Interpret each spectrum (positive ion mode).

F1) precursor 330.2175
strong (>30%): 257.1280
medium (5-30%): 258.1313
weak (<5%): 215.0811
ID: Likely formula C19H27N3O2 ([M+H]+, ion C19H28N3O2+).
Assigned peaks: 257.1280 C15H17N2O2+ loss of C4H11N; 215.0811 C12H11N2O2+

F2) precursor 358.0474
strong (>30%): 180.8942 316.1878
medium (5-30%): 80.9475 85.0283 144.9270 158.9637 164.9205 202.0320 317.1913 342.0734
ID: By mass alone: 85.0283 C4H5O2+.

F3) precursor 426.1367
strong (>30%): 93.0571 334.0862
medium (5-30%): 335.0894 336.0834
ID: Formula candidates: C17H25NNaO10+ (score 0.61, explains 70%). The first would be C17H25NO10 as [M+Na]+.

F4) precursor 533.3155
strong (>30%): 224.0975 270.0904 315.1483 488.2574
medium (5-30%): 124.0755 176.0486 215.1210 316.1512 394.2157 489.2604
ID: Neutral losses: C2H7N to 488.2574. By mass alone: 124.0755 C7H10NO+. Formula candidates: C28H45N4O4S+ (score 0.18, explains 85%).

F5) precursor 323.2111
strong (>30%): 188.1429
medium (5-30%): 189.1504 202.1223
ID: [M+H]+ of C21H26N2O, probably CC(=O)N(c1ccccc1)C1CCN(CCc2ccccc2)CC1.
Possible structures for C21H26N2O [M+H]+ (probability): CC(=O)N(c1ccccc1)C1CCN(CCc2ccccc2)CC1 (76%); other (24%)
Assigned peaks: 202.1223 C13H16NO+; 189.1504 C13H19N+•; 188.1429 C13H18N+ (piece *C1CCN(CCc2ccccc2)CC1)

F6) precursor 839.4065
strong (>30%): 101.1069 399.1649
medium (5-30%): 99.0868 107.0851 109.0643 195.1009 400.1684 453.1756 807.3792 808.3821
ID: [M+H]+ of C43H58N4O13; a weak lead is COC1C=COC2(C)Oc3c(C)c(O)c4c(O)c(c(C=NN5CCN(C)CC5)c(O)c4c3C2=O)NC(=O)C(C)=CC=CC(CO)C(O)C(C)C(O)C(C)C(OC(C)=O)C1C or something close to it. Likely class: Naphthofurans.
Possible structures for C43H58N4O13 [M+H]+ (probability): COC1C=COC2(C)Oc3c(C)c(O)c4c(O)c(c(C=NN5CCN(C)CC5)c(O)c4c3C2=O)NC(=O)C(C)=CC=CC(C)(O)C(O)C(C)C(O)C(C)C(OC(C)=O)C1C (7%); COC1C=COC2(C)Oc3c(C)c(O)c4c(O)c(c(C=NN5CCN(C)CC5)c(O)c4c3C2=O)NC(=O)C(C)=CC=CC(CO)C(O)C(C)C(O)C(C)C(OC(C)=O)C1C (4%); COC1C=COC2(C)Oc3c(C)c(O)c4c(O)c(c(C=NN5CCN(C)CC5)c(O)c4c3C2=O)NC(=O)C(C)=CC2OC2C(C)C(O)C(C)C(O)C(C)C(OC(C)=O)C1C (3%); other (86%)
Assigned peaks: 807.3792 C42H55N4O12+ loss of CH4O; 195.1009 C11H15O3+; 109.0643 C7H9O+; 107.0851 C8H11+; 101.1069 C5H13N2+

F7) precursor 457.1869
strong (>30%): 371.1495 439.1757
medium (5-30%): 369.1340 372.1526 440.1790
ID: Tentative composition C26H25N4O4+.
Assigned peaks: 439.1757 C26H23N4O3+ loss of H2O; 371.1495 C22H19N4O2+ loss of C4H6O2; 369.1340 C22H17N4O2+ loss of C4H8O2

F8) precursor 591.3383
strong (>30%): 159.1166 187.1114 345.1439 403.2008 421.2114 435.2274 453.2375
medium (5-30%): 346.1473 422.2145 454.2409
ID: Tentative composition C30H47N4O8+.
